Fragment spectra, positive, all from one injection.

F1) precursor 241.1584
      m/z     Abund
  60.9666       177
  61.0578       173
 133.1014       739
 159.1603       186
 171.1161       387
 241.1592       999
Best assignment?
Ion formula probably C17H21O+. (p = 0.80). Eluted at 5.8 min.
Peak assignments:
133.1014: C10H13+
171.1161: C13H15+
241.1592: C17H21O+ precursor

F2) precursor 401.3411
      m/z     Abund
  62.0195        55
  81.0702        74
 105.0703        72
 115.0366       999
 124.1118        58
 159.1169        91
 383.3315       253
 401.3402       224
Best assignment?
Ion formula probably C27H45O2+. The call may need more than this one scan. Eluted at 6.0 min.

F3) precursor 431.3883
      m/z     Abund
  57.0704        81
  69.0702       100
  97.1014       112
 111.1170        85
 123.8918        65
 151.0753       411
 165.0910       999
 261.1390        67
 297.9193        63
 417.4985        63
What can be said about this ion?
Tentatively alpha-Tocopherol, Cc1c(C)c2c(c(C)c1O)CCC(C)(CCCC(C)CCCC(C)CCCC(C)C)O2 or a related isomer (C29H50O2, [M+H]+). Likely class: Prenol lipids. (p = 0.60). Eluted at 7.5 min.
Chance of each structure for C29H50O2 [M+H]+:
alpha-Tocopherol, Cc1c(C)c2c(c(C)c1O)CCC(C)(CCCC(C)CCCC(C)CCCC(C)C)O2 0.60
COc1cc2c(c(C)c1C)OC(C)(CCCC(C)CCCC(C)CCCC(C)C)CC2 0.03
not listed 0.37
Peak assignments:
57.0704: C4H9+
69.0702: C5H9+
97.1014: C7H13+
111.1170: C8H15+
151.0753: C9H11O2+
165.0910: C10H13O2+

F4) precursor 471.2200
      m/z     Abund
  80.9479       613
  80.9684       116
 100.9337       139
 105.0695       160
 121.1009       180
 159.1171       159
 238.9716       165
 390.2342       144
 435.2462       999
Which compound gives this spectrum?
Low-mass fragments fit 159.1171 C12H15+, 121.1009 C9H13+, 105.0695 C8H9+. Eluted at 5.4 min.

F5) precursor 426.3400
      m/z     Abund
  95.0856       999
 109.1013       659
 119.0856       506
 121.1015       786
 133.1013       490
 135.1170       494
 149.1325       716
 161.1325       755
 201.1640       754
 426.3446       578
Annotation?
Candidate ion formulas, none certain: C25H48NO2S+ 0.19. Low-mass fragments fit 161.1325 C12H17+, 149.1325 C11H17+, 135.1170 C10H15+, 133.1013 C10H13+, 121.1015 C9H13+, 119.0856 C9H11+, 109.1013 C8H13+, 95.0856 C7H11+. Eluted at 6.4 min.

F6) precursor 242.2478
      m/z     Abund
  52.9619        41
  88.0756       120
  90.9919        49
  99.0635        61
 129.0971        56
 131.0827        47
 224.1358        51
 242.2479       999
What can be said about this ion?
Ion formula probably C15H32NO+. Eluted at 7.1 min.

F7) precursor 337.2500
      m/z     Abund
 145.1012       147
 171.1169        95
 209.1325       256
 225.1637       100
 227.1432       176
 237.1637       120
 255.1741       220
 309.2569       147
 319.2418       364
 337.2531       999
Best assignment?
Low-mass fragments fit 171.1169 C13H15+, 145.1012 C11H13+. Eluted at 5.4 min.

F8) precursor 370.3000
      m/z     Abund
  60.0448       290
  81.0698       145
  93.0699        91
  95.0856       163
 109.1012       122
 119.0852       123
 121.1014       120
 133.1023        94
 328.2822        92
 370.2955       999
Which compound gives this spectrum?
Low-mass fragments fit 121.1014 C9H13+, 119.0852 C9H11+, 109.1012 C8H13+, 95.0856 C7H11+, 93.0699 C7H9+, 81.0698 C6H9+, 60.0448 C2H6NO+. Eluted at 6.3 min.

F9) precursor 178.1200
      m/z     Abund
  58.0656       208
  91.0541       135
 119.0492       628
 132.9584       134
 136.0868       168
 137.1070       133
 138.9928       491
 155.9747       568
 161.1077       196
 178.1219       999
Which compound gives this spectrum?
Low-mass fragments fit 137.1070 C8H13N2+, 136.0868 C7H10N3+, 58.0656 C3H8N+. Eluted at 11.8 min.

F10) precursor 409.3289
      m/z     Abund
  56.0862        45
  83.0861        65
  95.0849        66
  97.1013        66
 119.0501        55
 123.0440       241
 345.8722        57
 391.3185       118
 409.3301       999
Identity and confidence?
Candidate ion formulas, none certain: C23H46NaO4+ 0.11. Precursor loses H2O to 391.3185. Low-mass fragments fit 123.0440 C7H7O2+, 97.1013 C7H13+, 83.0861 C6H11+. Eluted at 6.8 min.

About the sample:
Source: Mus musculus
Instrument: Q Exactive
Time: day 48
Strain: C57BL/6N
Method: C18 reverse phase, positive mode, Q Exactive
Setting: normal light:dark cycle
Treatment: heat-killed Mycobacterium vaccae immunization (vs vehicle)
Social defeat: SHC
Material: feces
Latitude and longitude as deposited: 40.10 N, 107.25 W
Dataset: ONR Primary - Stool
Keywords: GNPS, stool, sleep, metabolomics
Repository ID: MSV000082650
